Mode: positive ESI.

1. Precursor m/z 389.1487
strong (>30%): 125.0232 [C6H5O3+] 389.1469 [C21H22N2NaO4+ precursor]
medium (5-30%): 43.0166 53.0385 [C4H5+] 83.0487 [C5H7O+] 119.0846 [C9H11+] 121.0630 [C6H10NaO+] 159.0810 [C11H11O+] 166.0743 179.0650 179.0866 191.0692 [C11H11O3+] 197.0945 205.0977 229.0678 248.0838 [C17H12O2+•] 346.1309 347.1353 [C19H20N2NaO3+]
-> C21H22N2NaO4+; most likely C21H22N2O4 as [M+Na]+. No structure assigned. Another ion of the same compound would help confirm this. Observed at 372 s.

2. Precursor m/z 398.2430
strong (>30%): 398.2422 [C21H33N3NaO3+ precursor]
medium (5-30%): 41.0384 [C3H5+] 55.0531 [C4H7+] 56.0496 [C3H6N+] 60.0439 [C2H6NO+] 74.0591 [C3H8NO+] 100.0742 130.0735 140.0695 [C7H10NO2+] 160.0759 [C10H10NO+] 184.0994 [C12H12N2+•] 186.0552 [C11H8NO2+] 234.0896 236.0682 251.8315 304.1229 382.2085 [C20H29N3NaO3+] 382.8126
-> Tentatively CC(C)(C)C(=O)Nc1cc(NC(=O)C(C)(C)C)cc(NC(=O)C(C)(C)C)c1 (C21H33N3O3, [M+Na]+). Another ion of the same compound would help confirm this. Observed at 381 s.

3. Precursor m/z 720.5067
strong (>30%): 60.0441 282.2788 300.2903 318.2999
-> Formula candidates: C41H70NO9+ (score 0.30, explains 85%). Low-mass fragments fit 60.0441 C2H6NO+. Observed at 387 s.

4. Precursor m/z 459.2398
strong (>30%): 245.0816 [C14H13O4+] 391.1758 [C21H27O7+]
medium (5-30%): 111.0797 [C7H11O+] 125.0231 [C6H5O3+] 203.0698 [C12H11O3+] 217.0864 [C13H13O3+] 263.0906 [C14H15O5+] 285.1128 [C17H17O4+] 303.1236 [C17H19O5+]
weak (<5%): 191.0697 [C11H11O3+] 205.0867 [C12H13O3+]
-> C26H35O7+; most likely C26H34O7 as [M+H]+. No structure assigned. Observed at 392 s.
Chance of each structure for C26H34O7 [M+H]+: 0.12 CC(C)=CCOc1cc(=O)oc(C=CC=CC=CC2OC3OC(C)C(C)(O)C3(C)C2O)c1C (in silico) | 0.06 CCC1OC2OC(C=CC=CC=Cc3cc(OCC=C(C)C)cc(=O)o3)C(O)C2(C)C1(C)O | 0.82 something else

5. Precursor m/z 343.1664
strong (>30%): 172.1120 [C12H14N+] 173.0850 174.0915 [C11H12NO+] 201.1139 [C13H15NO+•] 214.1235 [C14H16NO+] 259.1415
medium (5-30%): 156.0826 157.0876 [C11H11N+•] 159.1025 160.0758 [C10H10NO+] 172.0756 [C11H10NO+] 182.0980 186.0926 196.1100 [C11H16O3+•] 199.0985 [C13H13NO+•] 200.1056 [C13H14NO+] 216.1389 [C14H18NO+] 242.1171 [C15H16NO2+]
-> Tentative composition C19H23N2O4+. Observed at 393 s.
Chance of each structure for C19H22N2O4 [M+H]+: 0.40 Asperorydine I, CNc1cccc2c1C(=O)C1C(=O)N(C(=O)CC(C)=O)C(C)(C)C1C2 | 0.05 CCOC(=O)C1CCC2c3[nH]c4ccc(OC)cc4c3CCN2C1=O | 0.55 something else

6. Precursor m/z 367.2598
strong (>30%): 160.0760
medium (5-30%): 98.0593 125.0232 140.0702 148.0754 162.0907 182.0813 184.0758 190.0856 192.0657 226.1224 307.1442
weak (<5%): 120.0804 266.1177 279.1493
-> Formula candidates: C20H35N2O4+ (score 0.18, explains 71%). Observed at 396 s.

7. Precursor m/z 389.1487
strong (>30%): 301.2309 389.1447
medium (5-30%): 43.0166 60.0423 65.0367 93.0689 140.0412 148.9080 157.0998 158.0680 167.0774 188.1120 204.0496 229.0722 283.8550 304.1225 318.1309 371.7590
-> Ion formula C21H22N2NaO4+; adduct and structure open. Another ion of the same compound would help confirm this. Observed at 403 s.

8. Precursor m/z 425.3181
strong (>30%): 197.1074 [C13H13N2+] 212.1309 [C14H16N2+•]
medium (5-30%): 67.0533 [C5H7+] 81.0696 [C6H9+] 95.0850 [C7H11+] 147.0918 [C9H11N2+] 198.1151 210.1141 211.1218 [C14H15N2+] 225.1393 [C15H17N2+] 227.1543 [C15H19N2+] 239.1521 [C16H19N2+] 253.1693 [C17H21N2+] 267.1855 [C18H23N2+] 369.2549 [C23H33N2O2+] 381.2528 [C24H33N2O2+] 425.3160 [C27H41N2O2+ precursor]
weak (<5%): 226.1472
-> C27H41N2O2+; most likely C27H40N2O2 as [M+H]+. No structure assigned. Observed at 408 s.

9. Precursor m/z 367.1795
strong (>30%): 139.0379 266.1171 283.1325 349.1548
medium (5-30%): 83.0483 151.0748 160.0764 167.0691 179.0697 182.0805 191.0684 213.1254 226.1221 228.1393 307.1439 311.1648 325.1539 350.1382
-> Unassigned. Observed at 409 s.

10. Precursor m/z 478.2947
strong (>30%): 55.0535 [C4H7+] 57.0328 [C3H5O+] 67.0535 [C5H7+] 69.0691 [C5H9+] 81.0697 [C6H9+] 95.0849 [C7H11+]
medium (5-30%): 43.0535 [C3H7+] 44.0490 [C2H6N+] 57.0692 [C4H9+] 79.0537 [C6H7+] 83.0848 [C6H11+] 91.0531 [C7H7+] 93.0695 [C7H9+] 97.1005 [C7H13+] 105.0691 [C8H9+] 107.0842 [C8H11+] 109.1006 [C8H13+] 121.1008 [C9H13+]
-> C23H45NO7P+; most likely C23H44NO7P as [M+H]+. No structure assigned. Observed at 410 s.

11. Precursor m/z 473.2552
strong (>30%): 405.1909 [C22H29O7+] 473.2532 [C27H37O7+ precursor]
medium (5-30%): 125.0231 [C6H5O3+] 125.0961 [C8H13O+] 137.0591 [C8H9O2+] 193.0862 [C11H13O3+] 203.0695 [C12H11O3+] 217.0860 [C13H13O3+] 245.0808 [C14H13O4+] 263.0916 [C14H15O5+] 285.1120 [C17H17O4+] 303.1234 [C17H19O5+] 313.1436 [C19H21O4+] 353.1744 [C22H25O4+]
weak (<5%): 137.0956 [C9H13O+] 285.1485 [C18H21O3+]
-> Tentatively Avertoxin A, CCC1OC2OC(C=CC=CC=Cc3oc(=O)cc(OCC=C(C)C)c3C)C(O)C2(C)C1(C)O (C27H36O7, [M+H]+). Likely class: Furofurans. Observed at 411 s.
Chance of each structure for C27H36O7 [M+H]+: 0.69 Avertoxin A, CCC1OC2OC(C=CC=CC=Cc3oc(=O)cc(OCC=C(C)C)c3C)C(O)C2(C)C1(C)O | 0.31 something else

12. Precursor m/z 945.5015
strong (>30%): 405.1904 [C22H29O7+] 473.2531 [C27H37O7+] 945.4976 [C54H73O14+ precursor]
-> Tentative composition C54H73O14+. Another ion of the same compound would help confirm this. Observed at 417 s.

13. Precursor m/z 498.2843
strong (>30%): 57.0692 [C4H9+] 71.0852 [C5H11+] 88.0382 [C3H6NO2+] 98.9835 [H4O4P+] 313.2735 [C19H37O3+]
medium (5-30%): 42.0332 [C2H4N+] 43.0535 [C3H7+] 57.0326 [C3H5O+] 60.0439 [C2H6NO+] 67.0534 [C5H7+] 85.1006 [C6H13+] 95.0852 [C7H11+] 97.0996 106.0497 [C3H8NO3+] 109.1004 [C8H13+] 155.0101 [C3H8O5P+] 173.0199 [C3H10O6P+] 280.2633 [C18H34NO+]
-> A weak lead: LPS 16:0, C22H44NO9P, [M+H]+. Observed at 421 s.

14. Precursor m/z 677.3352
strong (>30%): 198.1280 [C14H16N+]
medium (5-30%): 130.0652 [C9H8N+] 199.0868 [C12H11N2O+] 283.1081 [C16H15N2O3+]
-> Tentatively CC(=O)C1=C(O)C(Cc2c[nH]c3cccc(CC=C(C)C)c23)N=C1O (C20H22N2O3, [2M+H]+). Another ion of the same compound would help confirm this. Observed at 425 s.

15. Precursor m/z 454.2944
strong (>30%): 44.0488 [C2H6N+] 57.0692 [C4H9+]
medium (5-30%): 43.0532 [C3H7+] 62.0590 [C2H8NO+] 69.0689 [C5H9+] 71.0851 [C5H11+] 85.1007 [C6H13+] 95.0846 [C7H11+] 98.9837 [H4O4P+] 282.2790 [C18H36NO+] 313.2735 [C19H37O3+]
weak (<5%): 67.0535 [C5H7+]
-> A weak lead: LPE 16:0, C21H44NO7P, [M+H]+. Observed at 427 s.

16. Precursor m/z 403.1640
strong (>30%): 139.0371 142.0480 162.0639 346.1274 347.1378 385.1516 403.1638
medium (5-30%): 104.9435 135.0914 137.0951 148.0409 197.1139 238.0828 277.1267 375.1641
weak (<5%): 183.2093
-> Formula candidates: C19H23N4O6+ (score 0.58, explains 87%). The first would be C19H22N4O6 as [M+H]+. If C19H23N4O6+: main product ions: 385.1516 C19H21N4O5+, 375.1641 C18H23N4O5+, 346.1274 C18H20NO6+, 137.0951 C9H13O+, 135.0914 C8H11N2+. Losses from the precursor: H2O to 385.1516. Observed at 429 s.

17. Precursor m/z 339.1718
strong (>30%): 130.0651 [C9H8N+ indolylmethyl (quinolinium)] 198.1278 [C14H16N+ (piece *Cc1c[nH]c2cccc(CC=C(C)C)c12)]
medium (5-30%): 69.0691 [C5H9+ (piece *CC=C(C)C)] 199.0872 [C12H11N2O+] 283.1066 [C16H15N2O3+ (piece *Cc1cccc2[nH]cc(CC3N=C(O)C(C(C)=O)=C3O)c12)]
weak (<5%): 156.0801 [C11H10N+]
-> [M+H]+ of C20H22N2O3, probably CC(=O)C1=C(O)C(Cc2c[nH]c3cccc(CC=C(C)C)c23)N=C1O. Observed at 430 s.
Chance of each structure for C20H22N2O3 [M+H]+: 0.72 CC(=O)C1=C(O)C(Cc2c[nH]c3cccc(CC=C(C)C)c23)N=C1O | 0.28 something else

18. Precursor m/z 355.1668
strong (>30%): 120.0804 [C8H10N+] 130.0649 [C9H8N+] 148.0753 [C9H10NO+] 159.0677 [C10H9NO+•] 169.0889 [C12H11N+•] 173.0835 [C11H11NO+•] 174.0915 [C11H12NO+] 184.1120 [C13H14N+] 200.1064 [C13H14NO+] 215.1306 [C14H17NO+•] 254.1176 [C16H16NO2+]
medium (5-30%): 105.0692 [C8H9+] 201.1145 [C13H15NO+•] 208.1126 [C15H14N+] 216.1373 [C14H18NO+] 226.1221 [C15H16NO+] 236.1070 [C16H14NO+] 294.1360 [C18H18N2O2+•]
-> Tentatively Asperorydine H, CNc1cccc2c1C(=O)C1C3C(O)=C(C(C)=O)C(=O)N3C(C)(C)C1C2 (C20H22N2O4, [M+H]+). Observed at 436 s.
Chance of each structure for C20H22N2O4 [M+H]+: 0.56 Asperorydine H, CNc1cccc2c1C(=O)C1C3C(O)=C(C(C)=O)C(=O)N3C(C)(C)C1C2 | 0.44 something else

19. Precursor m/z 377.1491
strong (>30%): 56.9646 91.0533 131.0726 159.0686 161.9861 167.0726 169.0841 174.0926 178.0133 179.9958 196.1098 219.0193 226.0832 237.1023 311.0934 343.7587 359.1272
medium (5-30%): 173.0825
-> Tentative composition C20H22N2NaO4+. Another ion of the same compound would help confirm this. Observed at 436 s.

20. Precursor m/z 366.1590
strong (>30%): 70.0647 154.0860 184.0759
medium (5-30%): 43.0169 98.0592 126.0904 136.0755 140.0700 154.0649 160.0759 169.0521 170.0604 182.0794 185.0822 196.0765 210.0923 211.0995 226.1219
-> Reads as metal adduct ion. Observed at 440 s.

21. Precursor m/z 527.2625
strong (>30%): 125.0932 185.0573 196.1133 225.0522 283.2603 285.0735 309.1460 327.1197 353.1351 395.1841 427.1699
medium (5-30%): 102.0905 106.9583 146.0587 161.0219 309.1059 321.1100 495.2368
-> Unassigned. Observed at 445 s.

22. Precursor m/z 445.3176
strong (>30%): 55.0536 [C4H7+] 67.0536 [C5H7+] 69.0327 [C4H5O+] 81.0699 [C6H9+] 83.0488 [C5H7O+] 85.0282 [C4H5O2+] 95.0846 [C7H11+]
medium (5-30%): 43.0170 [C2H3O+] 43.0533 [C3H7+] 45.0326 [C2H5O+] 57.0326 [C3H5O+] 61.0281 [C2H5O2+] 69.0693 [C5H9+] 71.0483 [C4H7O+] 93.0694 [C7H9+] 99.0436 [C5H7O2+] 111.0431 [C6H7O2+] 129.0542 [C6H9O3+]
-> A weak lead: FA 18:2 ester of mannitol, C24H44O7, [M+H]+. Observed at 458 s.

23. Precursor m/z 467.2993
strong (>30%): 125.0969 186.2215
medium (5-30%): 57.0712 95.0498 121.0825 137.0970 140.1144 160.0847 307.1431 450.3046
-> Ion formula C24H44NaO7+; adduct and structure open. Another ion of the same compound would help confirm this. Much of the strong signal is not assigned to this ion. Observed at 459 s.

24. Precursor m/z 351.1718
strong (>30%): 351.1703 [C21H23N2O3+ precursor]
medium (5-30%): 196.0966 [C10H14NO3+] 196.1112 [C14H14N+]
weak (<5%): 295.1078 [C17H15N2O3+]
-> C21H23N2O3+; most likely C21H22N2O3 as [M+H]+. No structure assigned. Observed at 460 s.

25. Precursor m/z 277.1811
strong (>30%): 57.0691 [C4H9+] 235.1697 [C15H23O2+] 277.1796 [C17H25O3+ precursor]
medium (5-30%): 161.0959 [C11H13O+] 179.1068 [C11H15O2+] 217.1585 [C15H21O+] 219.1374 [C14H19O2+]
-> Tentatively (2,6-ditert-butyl-4-formylphenyl) acetate, CC(=O)Oc1c(C(C)(C)C)cc(C=O)cc1C(C)(C)C or a related isomer (C17H24O3, [M+H]+). Observed at 469 s.
Chance of each structure for C17H24O3 [M+H]+: 0.38 (2,6-ditert-butyl-4-formylphenyl) acetate, CC(=O)Oc1c(C(C)(C)C)cc(C=O)cc1C(C)(C)C | 0.05 (2,4-ditert-butyl-6-formylphenyl) acetate, CC(=O)Oc1c(C=O)cc(C(C)(C)C)cc1C(C)(C)C | 0.03 (3,6-ditert-butyl-2-formylphenyl) acetate, CC(=O)Oc1c(C(C)(C)C)ccc(C(C)(C)C)c1C=O | 0.03 CC(=O)OC=C1C=C(C(C)(C)C)C(=O)C(C(C)(C)C)=C1 | 0.51 something else

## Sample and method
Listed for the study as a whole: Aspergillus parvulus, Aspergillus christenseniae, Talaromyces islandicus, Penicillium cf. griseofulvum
Mass spectrometer: 6545 Q-TOF LC/MS
Study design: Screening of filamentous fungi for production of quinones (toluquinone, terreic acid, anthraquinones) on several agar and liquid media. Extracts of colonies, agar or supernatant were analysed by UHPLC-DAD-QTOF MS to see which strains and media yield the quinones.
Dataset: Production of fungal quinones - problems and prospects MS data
